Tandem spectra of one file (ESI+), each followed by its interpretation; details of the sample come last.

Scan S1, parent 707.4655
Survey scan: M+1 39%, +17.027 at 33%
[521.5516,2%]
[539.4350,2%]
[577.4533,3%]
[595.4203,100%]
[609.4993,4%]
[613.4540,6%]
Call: Ion formula probably C38H69NaO8P+. Another ion of the same compound would help confirm this. Elutes at 2506 s. Energy setting: 35.

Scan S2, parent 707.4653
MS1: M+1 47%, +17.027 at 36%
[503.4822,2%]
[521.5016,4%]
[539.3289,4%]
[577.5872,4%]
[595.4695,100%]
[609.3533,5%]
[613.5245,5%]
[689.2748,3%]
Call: Tentatively the lipid PA 35:3 (C38H69O8P, [M+Na]+). Another ion of the same compound would help confirm this. (p = 0.59). Elutes at 2508 s. Energy setting: 35.
Peak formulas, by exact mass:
- m/z 609.3533 C31H55NaO8P+ (loss of C7H14)

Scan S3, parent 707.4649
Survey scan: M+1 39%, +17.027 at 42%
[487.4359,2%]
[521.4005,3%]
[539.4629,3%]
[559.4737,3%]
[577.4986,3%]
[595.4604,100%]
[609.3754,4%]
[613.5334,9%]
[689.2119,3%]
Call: Tentatively the lipid PA 35:3 (C38H69O8P, [M+Na]+). Another ion of the same compound would help confirm this. (p = 0.51). Elutes at 2510 s. Energy setting: 35.

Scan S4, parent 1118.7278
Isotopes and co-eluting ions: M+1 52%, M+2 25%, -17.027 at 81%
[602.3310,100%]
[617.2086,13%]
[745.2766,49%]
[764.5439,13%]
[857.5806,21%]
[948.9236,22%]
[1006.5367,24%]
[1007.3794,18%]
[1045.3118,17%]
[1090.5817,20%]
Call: Ion formula probably C60H96N9O11+. Another ion of the same compound would help confirm this. Some main peaks are unassigned, so the spectrum may be mixed. Elutes at 2510 s. Energy setting: 35.

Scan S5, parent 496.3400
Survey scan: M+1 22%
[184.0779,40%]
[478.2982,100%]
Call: Ion formula probably C24H51NO7P+. This scan alone may not settle the call. Some main peaks are unassigned, so the spectrum may be mixed. Elutes at 2511 s. Energy setting: 35.

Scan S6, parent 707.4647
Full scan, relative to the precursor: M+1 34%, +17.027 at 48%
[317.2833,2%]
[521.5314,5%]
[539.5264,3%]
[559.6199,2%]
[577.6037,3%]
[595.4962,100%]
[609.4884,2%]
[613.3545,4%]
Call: Ion formula probably C38H69NaO8P+. Another ion of the same compound would help confirm this. Elutes at 2512 s. Energy setting: 35.

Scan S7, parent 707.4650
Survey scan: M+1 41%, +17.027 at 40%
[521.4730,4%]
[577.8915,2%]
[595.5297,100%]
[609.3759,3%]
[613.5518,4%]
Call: Ion formula probably C38H69NaO8P+. Another ion of the same compound would help confirm this. Some main peaks are unassigned, so the spectrum may be mixed. Elutes at 2515 s. Energy setting: 35.

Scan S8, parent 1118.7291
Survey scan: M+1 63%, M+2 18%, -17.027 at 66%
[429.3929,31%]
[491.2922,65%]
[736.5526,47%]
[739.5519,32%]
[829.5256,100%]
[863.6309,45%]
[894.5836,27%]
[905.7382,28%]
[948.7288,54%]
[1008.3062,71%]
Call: Ion formula probably C60H96N9O11+. Another ion of the same compound would help confirm this. (p = 0.64). Elutes at 2524 s. Energy setting: 35.

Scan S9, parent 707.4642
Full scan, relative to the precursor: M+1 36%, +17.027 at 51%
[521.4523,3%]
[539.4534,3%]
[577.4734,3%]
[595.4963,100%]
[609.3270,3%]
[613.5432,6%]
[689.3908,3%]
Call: Ion formula probably C38H69NaO8P+. Another ion of the same compound would help confirm this. Elutes at 2526 s. Energy setting: 35.

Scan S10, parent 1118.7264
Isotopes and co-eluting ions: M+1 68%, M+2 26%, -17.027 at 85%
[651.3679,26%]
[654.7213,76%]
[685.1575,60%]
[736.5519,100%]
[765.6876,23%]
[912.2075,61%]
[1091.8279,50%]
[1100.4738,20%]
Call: Ion formula probably C60H96N9O11+. Another ion of the same compound would help confirm this. Elutes at 2527 s. Energy setting: 35.

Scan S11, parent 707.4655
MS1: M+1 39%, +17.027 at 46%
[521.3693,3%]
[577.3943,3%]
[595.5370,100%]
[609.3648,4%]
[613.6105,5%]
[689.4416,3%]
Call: Ion formula probably C38H69NaO8P+. Another ion of the same compound would help confirm this. Some main peaks are unassigned, so the spectrum may be mixed. Elutes at 2528 s. Energy setting: 35.

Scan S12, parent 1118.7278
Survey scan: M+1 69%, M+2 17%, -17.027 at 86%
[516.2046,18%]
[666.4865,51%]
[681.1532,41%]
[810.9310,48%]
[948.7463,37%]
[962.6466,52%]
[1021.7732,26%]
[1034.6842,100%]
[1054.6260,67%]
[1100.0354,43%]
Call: Ion formula probably C60H96N9O11+. Another ion of the same compound would help confirm this. (p = 0.66). Elutes at 2528 s. Energy setting: 35.

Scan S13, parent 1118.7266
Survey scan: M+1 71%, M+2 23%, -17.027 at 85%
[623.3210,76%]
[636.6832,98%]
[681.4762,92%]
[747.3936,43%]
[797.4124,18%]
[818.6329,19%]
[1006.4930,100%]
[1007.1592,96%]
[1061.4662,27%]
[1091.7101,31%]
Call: Ion formula probably C60H96N9O11+. Another ion of the same compound would help confirm this. (p = 0.68). Elutes at 2530 s. Energy setting: 35.
Peak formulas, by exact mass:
- m/z 636.6832 C40H86N5+
- m/z 1091.7101 C59H95N8O11+ (loss of HCN)

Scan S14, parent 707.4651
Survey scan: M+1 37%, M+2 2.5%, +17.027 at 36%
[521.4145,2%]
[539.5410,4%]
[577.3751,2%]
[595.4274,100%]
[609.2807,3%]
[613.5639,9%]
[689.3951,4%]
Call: Tentatively the lipid PA 35:3 (C38H69O8P, [M+Na]+). Another ion of the same compound would help confirm this. (p = 0.66). Elutes at 2530 s. Energy setting: 35.

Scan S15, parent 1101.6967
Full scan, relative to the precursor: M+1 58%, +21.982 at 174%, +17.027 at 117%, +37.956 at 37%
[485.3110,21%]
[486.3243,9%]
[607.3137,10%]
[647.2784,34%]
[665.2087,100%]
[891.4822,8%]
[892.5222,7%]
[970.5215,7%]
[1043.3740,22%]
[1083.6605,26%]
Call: Tentatively Aureobasidin A, CCC(C)C1NC(=O)C2CCCN2C(=O)C(Cc2ccccc2)N(C)C(=O)C(Cc2ccccc2)NC(=O)C(C(C)C)N(C)C(=O)C(C(C)CC)OC(=O)C(C(C)(C)O)N(C)C(=O)C(CC(C)C)NC(=O)C(C(C)C)N(C)C1=O or a related isomer (C60H92N8O11, [M+H]+). (p = 0.56). Elutes at 2531 s. Energy setting: 35.
Possible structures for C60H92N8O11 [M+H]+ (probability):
- Aureobasidin A, CCC(C)C1NC(=O)C2CCCN2C(=O)C(Cc2ccccc2)N(C)C(=O)C(Cc2ccccc2)NC(=O)C(C(C)C)N(C)C(=O)C(C(C)CC)OC(=O)C(C(C)(C)O)N(C)C(=O)C(CC(C)C)NC(=O)C(C(C)C)N(C)C1=O 56%
- other 44%
Peak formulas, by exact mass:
- m/z 891.4822 C47H67N6O11+
- m/z 892.5222 C47H70N7O10+

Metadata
Study organism: Brassica oleracea var. capitata
Instrument: LTQ-FT (Thermo Fisher Scientific)
Sample: organism: Brassica oleracea var. capitata; tissue: leaf; cultivar: Satsuki Jouou
Dataset: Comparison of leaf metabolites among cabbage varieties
